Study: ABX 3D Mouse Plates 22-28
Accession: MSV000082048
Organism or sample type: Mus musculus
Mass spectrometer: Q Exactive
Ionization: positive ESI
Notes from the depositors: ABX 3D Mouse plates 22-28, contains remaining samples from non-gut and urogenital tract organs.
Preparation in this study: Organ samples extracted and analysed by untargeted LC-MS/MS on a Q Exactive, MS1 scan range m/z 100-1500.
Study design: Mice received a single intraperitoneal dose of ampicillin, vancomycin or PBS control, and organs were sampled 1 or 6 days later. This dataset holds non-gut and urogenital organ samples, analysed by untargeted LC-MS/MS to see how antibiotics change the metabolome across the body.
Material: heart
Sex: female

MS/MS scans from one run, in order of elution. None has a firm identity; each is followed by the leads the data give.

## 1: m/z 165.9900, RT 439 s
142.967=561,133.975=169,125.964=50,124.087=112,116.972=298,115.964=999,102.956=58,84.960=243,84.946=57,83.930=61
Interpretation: Likely inorganic or metal-containing ion. Confidence 0.80.

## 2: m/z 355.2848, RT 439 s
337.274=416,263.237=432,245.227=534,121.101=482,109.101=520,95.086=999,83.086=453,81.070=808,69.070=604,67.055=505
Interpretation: Ion C21H39O4+, likely [M+H]+ of C21H38O4; structure open. Confidence 0.96.
Annotated peaks: 67.055: C5H7+; 69.070: C5H9+; 81.070: C6H9+; 83.086: C6H11+; 95.086: C7H11+; 109.101: C8H13+; 121.101: C9H13+; 245.227: C18H29+; 263.237: C18H31O+ (loss of C3H8O3); 337.274: C21H37O3+ (loss of H2O)

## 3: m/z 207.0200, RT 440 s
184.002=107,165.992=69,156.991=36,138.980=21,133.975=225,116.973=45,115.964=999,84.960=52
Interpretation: Likely inorganic or metal-containing ion. A better scan would help confirm this. Confidence 0.77.

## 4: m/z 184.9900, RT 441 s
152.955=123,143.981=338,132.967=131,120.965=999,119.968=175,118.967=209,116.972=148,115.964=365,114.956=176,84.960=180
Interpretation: Likely inorganic or metal-containing ion. Confidence 0.80.

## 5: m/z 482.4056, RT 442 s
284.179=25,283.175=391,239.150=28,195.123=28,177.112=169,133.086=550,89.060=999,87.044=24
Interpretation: Ion C25H56NO7+, likely [M+NH4]+ of C25H52O7; structure open. Likely class: Organooxygen compounds. Confidence 0.89.
Chance of each structure for C25H52O7 [M+NH4]+: CCCCCCCCCCCCCOCCOCCOCCOCCOCCOCCO (0.27); CCCCCCCCCCCC(C)OCCOCCOCCOCCOCCOCCO (in silico) (0.08); none of these (0.65)
Annotated peaks: 283.175: C12H27O7+

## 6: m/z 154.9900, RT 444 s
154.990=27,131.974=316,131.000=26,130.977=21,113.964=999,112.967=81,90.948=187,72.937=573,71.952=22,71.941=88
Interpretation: Likely inorganic or metal-containing ion. Confidence 0.80.

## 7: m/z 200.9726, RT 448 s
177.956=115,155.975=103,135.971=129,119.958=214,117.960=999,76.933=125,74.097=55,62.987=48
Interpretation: Likely inorganic or metal-containing ion. Confidence 0.80.

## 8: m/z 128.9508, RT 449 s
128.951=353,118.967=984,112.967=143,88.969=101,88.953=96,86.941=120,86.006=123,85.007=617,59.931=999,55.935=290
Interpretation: Likely inorganic or metal-containing ion. Confidence 0.80.

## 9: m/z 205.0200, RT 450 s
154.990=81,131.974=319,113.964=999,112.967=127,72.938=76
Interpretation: Likely inorganic or metal-containing ion. Confidence 0.80.

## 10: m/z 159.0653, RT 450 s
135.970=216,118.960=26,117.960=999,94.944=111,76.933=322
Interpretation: Likely inorganic or metal-containing ion. Confidence 0.80.

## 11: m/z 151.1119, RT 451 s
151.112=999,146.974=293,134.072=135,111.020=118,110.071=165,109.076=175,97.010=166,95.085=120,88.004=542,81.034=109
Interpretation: Best ion formula, uncertain: C10H15O+.

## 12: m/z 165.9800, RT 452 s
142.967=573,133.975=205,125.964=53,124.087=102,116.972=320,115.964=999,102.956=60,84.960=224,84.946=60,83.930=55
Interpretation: Likely inorganic or metal-containing ion. Confidence 0.80.

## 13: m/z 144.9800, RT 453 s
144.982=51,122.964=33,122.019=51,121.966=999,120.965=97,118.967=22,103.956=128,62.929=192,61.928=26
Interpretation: Likely inorganic or metal-containing ion. Confidence 0.80.

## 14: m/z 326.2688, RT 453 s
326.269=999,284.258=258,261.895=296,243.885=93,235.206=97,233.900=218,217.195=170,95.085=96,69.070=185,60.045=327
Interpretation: Composition C19H36NO3+; not identified further. A better scan would help confirm this. Confidence 0.95.
Annotated peaks: 60.045: C2H6NO+; 69.070: C5H9+; 95.085: C7H11+; 217.195: C16H25+; 235.206: C16H27O+ (loss of C3H9NO2); 284.258: C17H34NO2+ (loss of C2H2O); 326.269: C19H36NO3+ (precursor)

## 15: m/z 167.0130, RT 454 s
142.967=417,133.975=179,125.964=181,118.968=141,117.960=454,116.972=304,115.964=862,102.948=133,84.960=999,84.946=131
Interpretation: Likely inorganic or metal-containing ion. Confidence 0.80.

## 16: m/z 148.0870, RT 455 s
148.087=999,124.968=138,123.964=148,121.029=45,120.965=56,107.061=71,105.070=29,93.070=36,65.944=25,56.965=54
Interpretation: Best ion formula, uncertain: C8H10N3+.

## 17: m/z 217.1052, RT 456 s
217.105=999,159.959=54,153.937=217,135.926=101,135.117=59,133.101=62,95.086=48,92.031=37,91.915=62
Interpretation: Likely inorganic or metal-containing ion. A better scan would help confirm this. Confidence 0.78.

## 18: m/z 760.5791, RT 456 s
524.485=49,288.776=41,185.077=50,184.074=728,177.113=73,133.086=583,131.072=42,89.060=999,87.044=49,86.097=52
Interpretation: Fragments with one fitting formula: 133.086 C6H13O3+, 89.060 C4H9O2+, 86.097 C5H12N+. Possible markers: 133.086 (polyethylene glycol unit), 89.060 (polyethylene glycol unit).

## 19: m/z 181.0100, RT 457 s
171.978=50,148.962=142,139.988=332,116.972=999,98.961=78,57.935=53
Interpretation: Likely inorganic or metal-containing ion. Confidence 0.80.

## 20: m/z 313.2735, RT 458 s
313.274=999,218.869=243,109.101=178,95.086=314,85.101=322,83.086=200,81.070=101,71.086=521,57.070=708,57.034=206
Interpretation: Probably MG 16:0, C19H38O4, as [M+H-H2O]+. Confidence 0.83.
Annotated peaks: 57.034: C3H5O+; 57.070: C4H9+; 71.086: C5H11+; 81.070: C6H9+; 83.086: C6H11+; 85.101: C6H13+; 95.086: C7H11+; 109.101: C8H13+; 313.274: C19H37O3+ (precursor)

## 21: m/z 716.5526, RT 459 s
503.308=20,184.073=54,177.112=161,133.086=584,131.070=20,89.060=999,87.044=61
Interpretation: Ion C36H78NO12+, likely [M+NH4]+ of C36H74O12; structure open. Likely class: Organooxygen compounds. Confidence 0.76.
Chance of each structure for C36H74O12 [M+NH4]+: CCCCCCCCCCCCCCOCCOCCOCCOCCOCCOCCOCCOCCOCCOCCOCCO (0.46); none of these (0.54)
Annotated peaks: 87.044: C4H7O2+; 89.060: C4H9O2+; 133.086: C6H13O3+; 177.112: C8H17O4+

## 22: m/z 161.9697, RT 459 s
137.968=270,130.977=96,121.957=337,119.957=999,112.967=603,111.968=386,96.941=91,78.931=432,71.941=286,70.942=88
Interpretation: Likely inorganic or metal-containing ion. Confidence 0.80.

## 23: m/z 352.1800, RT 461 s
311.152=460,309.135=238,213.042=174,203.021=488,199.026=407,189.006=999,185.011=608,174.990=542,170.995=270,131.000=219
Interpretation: Likely metal adduct ion. Confidence 0.76.

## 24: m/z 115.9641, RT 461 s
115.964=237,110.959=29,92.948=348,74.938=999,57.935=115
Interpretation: Likely inorganic or metal-containing ion. Confidence 0.80.

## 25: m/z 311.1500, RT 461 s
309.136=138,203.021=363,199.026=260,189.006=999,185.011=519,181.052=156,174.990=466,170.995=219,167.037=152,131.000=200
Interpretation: No annotation.

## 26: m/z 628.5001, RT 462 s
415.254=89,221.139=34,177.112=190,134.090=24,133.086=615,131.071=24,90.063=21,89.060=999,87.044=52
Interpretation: [M+NH4]+ of C32H66O10; a weak lead is CCCCCCCCCCCCCCOCCOCCOCCOCCOCCOCCOCCOCCOCCO or something close to it. Likely class: Organooxygen compounds. Confidence 0.66.
Chance of each structure for C32H66O10 [M+NH4]+: CCCCCCCCCCCCCCOCCOCCOCCOCCOCCOCCOCCOCCOCCO (0.66); none of these (0.34)
Annotated peaks: 87.044: C4H7O2+; 89.060: C4H9O2+; 133.086: C6H13O3+; 177.112: C8H17O4+; 415.254: C18H39O10+

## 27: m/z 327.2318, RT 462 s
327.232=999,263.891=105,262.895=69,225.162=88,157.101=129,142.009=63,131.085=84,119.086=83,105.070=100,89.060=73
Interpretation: Best ion formula, uncertain: C22H31O2+. Confidence 0.84.
Chance of each structure for C22H30O2 [M+H]+: CC(=O)C12CC1C=C1C3CC=C4CC(O)CCC4(C)C3CCC12C (0.11); CCC1(C(=O)OC)C(c2ccccc2)C=C(C)C2C(C)CC(C)C21 (0.03); none of these (0.86)
Annotated peaks: 105.070: C8H9+; 119.086: C9H11+; 131.085: C10H11+; 157.101: C12H13+; 327.232: C22H31O2+ (precursor)

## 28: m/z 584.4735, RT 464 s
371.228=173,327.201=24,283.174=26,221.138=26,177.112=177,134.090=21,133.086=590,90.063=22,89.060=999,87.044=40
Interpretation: [M+NH4]+ of C30H62O9; a weak lead is CCCCCCCCCCCCCCOCCOCCOCCOCCOCCOCCOCCOCCO or something close to it. Likely class: Organooxygen compounds. Confidence 0.60.
Chance of each structure for C30H62O9 [M+NH4]+: CCCCCCCCCCCCCCOCCOCCOCCOCCOCCOCCOCCOCCO (0.60); none of these (0.40)
Annotated peaks: 89.060: C4H9O2+; 133.086: C6H13O3+; 177.112: C8H17O4+; 371.228: C16H35O9+

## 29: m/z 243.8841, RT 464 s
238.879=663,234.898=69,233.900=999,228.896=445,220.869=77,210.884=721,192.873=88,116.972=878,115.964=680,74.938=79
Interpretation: Likely inorganic or metal-containing ion. Confidence 0.80.

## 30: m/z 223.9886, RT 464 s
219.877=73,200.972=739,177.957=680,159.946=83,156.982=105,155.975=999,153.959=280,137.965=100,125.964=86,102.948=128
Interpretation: Likely inorganic or metal-containing ion. Confidence 0.80.

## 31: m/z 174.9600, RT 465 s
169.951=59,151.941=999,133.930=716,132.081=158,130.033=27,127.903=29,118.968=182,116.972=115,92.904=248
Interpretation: Likely inorganic or metal-containing ion. Confidence 0.80.

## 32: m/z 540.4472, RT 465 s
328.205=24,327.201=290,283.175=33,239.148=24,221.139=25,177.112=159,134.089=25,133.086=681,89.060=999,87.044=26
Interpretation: [M+NH4]+ of C28H58O8; a weak lead is CCCCCCCCCCCCCCOCCOCCOCCOCCOCCOCCOCCO or something close to it. Likely class: Organooxygen compounds. Confidence 0.61.
Chance of each structure for C28H58O8 [M+NH4]+: CCCCCCCCCCCCCCOCCOCCOCCOCCOCCOCCOCCO (0.61); none of these (0.39)
Annotated peaks: 327.201: C14H31O8+

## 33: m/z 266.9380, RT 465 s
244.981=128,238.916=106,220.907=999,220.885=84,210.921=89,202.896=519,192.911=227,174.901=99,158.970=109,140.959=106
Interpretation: Likely inorganic or metal-containing ion. Confidence 0.80.

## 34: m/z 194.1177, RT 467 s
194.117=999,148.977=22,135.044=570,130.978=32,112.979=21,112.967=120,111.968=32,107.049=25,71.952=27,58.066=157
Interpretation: [M]+ of C11H16NO2; best candidate, uncertain: (4-carboxyphenyl)methyl-trimethylazanium, C[N+](C)(C)Cc1ccc(C(=O)O)cc1. Confidence 0.52.
Chance of each structure for C11H16NO2 [M]+: (4-carboxyphenyl)methyl-trimethylazanium, C[N+](C)(C)Cc1ccc(C(=O)O)cc1 (0.52); none of these (0.48)
Annotated peaks: 58.066: C3H8N+; 107.049: C7H7O+ (loss of C4H9NO); 135.044: C8H7O2+ (loss of C3H9N); 194.117: C11H16NO2+ (precursor)
